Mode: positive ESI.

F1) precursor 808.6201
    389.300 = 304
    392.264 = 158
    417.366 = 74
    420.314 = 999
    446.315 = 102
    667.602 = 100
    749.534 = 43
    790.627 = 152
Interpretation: Mass differences fit C2H8NO4P to 667.602. The ion is C47H87NO7P+. Likely class: Glycerophospholipids. This scan alone may not settle the call. It comes off at 3777 s.

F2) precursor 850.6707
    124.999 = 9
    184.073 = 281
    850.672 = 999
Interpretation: Likely formula C50H92NO7P ([M+H]+, ion C50H93NO7P+). This scan alone may not settle the call. It comes off at 3781 s.

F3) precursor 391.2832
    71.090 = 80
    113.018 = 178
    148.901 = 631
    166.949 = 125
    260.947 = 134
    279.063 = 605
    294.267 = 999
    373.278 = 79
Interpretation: Tentative composition C24H39O4+. Much of the strong signal is not assigned to this ion. It comes off at 3793 s.

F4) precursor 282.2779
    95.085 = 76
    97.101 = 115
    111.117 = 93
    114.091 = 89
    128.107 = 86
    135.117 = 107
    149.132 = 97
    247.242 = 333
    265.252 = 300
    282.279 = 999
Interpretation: Mass differences fit NH3 to 265.252, H2O + NH3 to 247.242. A weak lead: FA 18:1 amide, C18H35NO, [M+H]+. It comes off at 3795 s.

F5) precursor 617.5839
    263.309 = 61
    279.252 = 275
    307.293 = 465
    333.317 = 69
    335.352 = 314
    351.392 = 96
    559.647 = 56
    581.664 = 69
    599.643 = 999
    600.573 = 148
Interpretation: Tentative composition C41H77O3+. This scan alone may not settle the call. Much of the strong signal is not assigned to this ion. It comes off at 3798 s.

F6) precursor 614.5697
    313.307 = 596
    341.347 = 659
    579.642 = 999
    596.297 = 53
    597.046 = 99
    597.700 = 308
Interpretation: The ion is C37H76NO5+. This scan alone may not settle the call. Much of the strong signal is not assigned to this ion. It comes off at 3801 s.

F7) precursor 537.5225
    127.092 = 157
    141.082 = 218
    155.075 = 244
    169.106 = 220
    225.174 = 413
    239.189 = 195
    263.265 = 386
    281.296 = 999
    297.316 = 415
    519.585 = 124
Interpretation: Tentative composition C35H69O3+. Another ion of the same compound would help confirm this. Much of the strong signal is not assigned to this ion. It comes off at 3802 s.

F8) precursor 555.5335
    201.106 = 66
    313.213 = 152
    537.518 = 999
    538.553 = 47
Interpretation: Tentative composition C35H71O4+. It comes off at 3805 s.

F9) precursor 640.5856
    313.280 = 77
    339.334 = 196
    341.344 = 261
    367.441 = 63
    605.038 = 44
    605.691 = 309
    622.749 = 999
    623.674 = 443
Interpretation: Tentative composition C39H78NO5+. Much of the strong signal is not assigned to this ion. It comes off at 3810 s.

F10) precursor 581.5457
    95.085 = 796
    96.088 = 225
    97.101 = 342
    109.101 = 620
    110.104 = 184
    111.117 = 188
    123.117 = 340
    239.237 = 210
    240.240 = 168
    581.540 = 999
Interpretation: Fragments with one fitting formula: 123.117 C9H15+, 111.117 C8H15+, 109.101 C8H13+, 97.101 C7H13+, 95.085 C7H11+. No formula scored well. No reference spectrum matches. It comes off at 3813 s.

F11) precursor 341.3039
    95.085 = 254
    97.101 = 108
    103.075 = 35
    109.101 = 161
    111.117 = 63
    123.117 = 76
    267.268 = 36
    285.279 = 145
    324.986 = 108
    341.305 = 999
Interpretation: A weak lead: MG 18:0, C21H42O4, [M+H-H2O]+. It comes off at 3815 s.

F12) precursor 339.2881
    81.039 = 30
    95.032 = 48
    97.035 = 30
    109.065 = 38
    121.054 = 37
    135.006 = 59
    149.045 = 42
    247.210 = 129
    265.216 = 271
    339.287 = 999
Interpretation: Tentative composition C21H39O3+. It comes off at 3816 s.

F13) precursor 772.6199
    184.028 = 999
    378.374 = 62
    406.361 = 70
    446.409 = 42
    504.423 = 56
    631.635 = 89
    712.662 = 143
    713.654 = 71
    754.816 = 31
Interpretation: Tentative composition C44H87NO7P+. Likely class: Glycerophospholipids. This scan alone may not settle the call. It comes off at 3822 s.

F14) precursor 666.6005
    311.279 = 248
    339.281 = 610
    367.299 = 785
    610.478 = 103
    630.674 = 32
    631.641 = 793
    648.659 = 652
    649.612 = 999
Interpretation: Tentative composition C41H80NO5+. This scan alone may not settle the call. Much of the strong signal is not assigned to this ion. It comes off at 3825 s.

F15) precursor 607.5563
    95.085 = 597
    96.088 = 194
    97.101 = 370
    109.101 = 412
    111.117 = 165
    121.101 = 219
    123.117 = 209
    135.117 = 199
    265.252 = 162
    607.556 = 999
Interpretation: Fragments with one fitting formula: 123.117 C9H15+, 121.101 C9H13+, 109.101 C8H13+, 97.101 C7H13+, 95.085 C7H11+. No formula scored well. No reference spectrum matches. It comes off at 3825 s.

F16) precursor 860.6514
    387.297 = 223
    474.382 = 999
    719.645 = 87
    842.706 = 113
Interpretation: The ion is C51H91NO7P+. This scan alone may not settle the call. It comes off at 3827 s.

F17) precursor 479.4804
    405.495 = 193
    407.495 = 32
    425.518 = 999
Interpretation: Tentative composition C32H63O2+. This scan alone may not settle the call. Much of the strong signal is not assigned to this ion. It comes off at 3831 s.

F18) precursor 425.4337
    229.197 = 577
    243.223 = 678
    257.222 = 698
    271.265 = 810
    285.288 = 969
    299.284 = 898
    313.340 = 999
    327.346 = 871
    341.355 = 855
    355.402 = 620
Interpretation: Tentative composition C28H57O2+. Much of the strong signal is not assigned to this ion. It comes off at 3831 s.

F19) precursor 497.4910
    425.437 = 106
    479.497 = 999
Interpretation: Tentative composition C32H65O3+. This scan alone may not settle the call. It comes off at 3831 s.

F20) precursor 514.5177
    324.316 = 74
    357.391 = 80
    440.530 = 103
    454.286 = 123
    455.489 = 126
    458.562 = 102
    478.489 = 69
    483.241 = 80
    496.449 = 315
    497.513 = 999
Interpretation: Tentative composition C32H68NO3+. This scan alone may not settle the call. It comes off at 3832 s.

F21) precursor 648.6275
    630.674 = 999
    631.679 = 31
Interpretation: The ion is C42H82NO3+. This scan alone may not settle the call. Much of the strong signal is not assigned to this ion. It comes off at 3834 s.

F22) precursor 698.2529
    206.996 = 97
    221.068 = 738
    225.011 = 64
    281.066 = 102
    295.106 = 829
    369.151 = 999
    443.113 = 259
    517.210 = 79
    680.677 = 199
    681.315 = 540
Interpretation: Likely siloxane background ion. This scan alone may not settle the call. It comes off at 3835 s.

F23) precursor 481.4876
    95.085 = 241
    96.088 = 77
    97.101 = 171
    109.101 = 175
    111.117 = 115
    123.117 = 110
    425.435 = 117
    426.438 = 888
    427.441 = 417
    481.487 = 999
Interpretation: Fragments with one fitting formula: 123.117 C9H15+, 111.117 C8H15+, 109.101 C8H13+, 97.101 C7H13+, 95.085 C7H11+. No formula scored well. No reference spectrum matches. It comes off at 3837 s.

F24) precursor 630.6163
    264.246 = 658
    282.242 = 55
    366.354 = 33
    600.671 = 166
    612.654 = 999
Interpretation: The ion is C42H80NO2+. This scan alone may not settle the call. Much of the strong signal is not assigned to this ion. It comes off at 3839 s.

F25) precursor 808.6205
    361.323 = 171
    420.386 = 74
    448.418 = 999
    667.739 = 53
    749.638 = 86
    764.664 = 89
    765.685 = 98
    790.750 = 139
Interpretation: The ion is C47H87NO7P+. Likely class: Glycerophospholipids. This scan alone may not settle the call. It comes off at 3841 s.

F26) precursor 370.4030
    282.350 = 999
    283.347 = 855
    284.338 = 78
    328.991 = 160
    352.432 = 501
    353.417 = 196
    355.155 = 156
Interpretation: The ion is C24H52NO+. This scan alone may not settle the call. Much of the strong signal is not assigned to this ion. It comes off at 3844 s.

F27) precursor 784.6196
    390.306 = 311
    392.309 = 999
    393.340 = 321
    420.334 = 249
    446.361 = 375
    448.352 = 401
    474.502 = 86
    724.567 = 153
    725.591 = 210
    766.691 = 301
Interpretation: Tentative composition C45H87NO7P+. Likely class: Glycerophospholipids. It comes off at 3852 s.

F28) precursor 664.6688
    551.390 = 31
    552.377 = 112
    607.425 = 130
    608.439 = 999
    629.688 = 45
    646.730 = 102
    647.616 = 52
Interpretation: Likely inorganic or metal-containing ion. This scan alone may not settle the call. It comes off at 3854 s.

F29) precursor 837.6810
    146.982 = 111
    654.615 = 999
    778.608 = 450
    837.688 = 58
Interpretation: Mass differences fit C3H9N to 778.608. Likely the lipid SM 42:1;O2 (C47H95N2O6P, [M+Na]+). It comes off at 3859 s.

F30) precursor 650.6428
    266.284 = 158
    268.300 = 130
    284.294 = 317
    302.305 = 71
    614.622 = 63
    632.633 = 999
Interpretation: Mass differences fit H2O to 632.633. A weak lead: Cer 42:1;O2, C42H83NO3, [M+H]+. It comes off at 3865 s.

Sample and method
Source: Homo sapiens
Acquired on: LTQ Orbitrap Velos
Study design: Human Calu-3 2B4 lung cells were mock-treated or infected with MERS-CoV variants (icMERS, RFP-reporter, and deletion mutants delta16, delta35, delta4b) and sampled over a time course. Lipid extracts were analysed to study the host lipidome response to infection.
Treatment: MERS-CoV delta4b mutant infection
Method: lipidomics, positive mode
Time: 3 hours
Material: Calu-3 2B4 cells
Study: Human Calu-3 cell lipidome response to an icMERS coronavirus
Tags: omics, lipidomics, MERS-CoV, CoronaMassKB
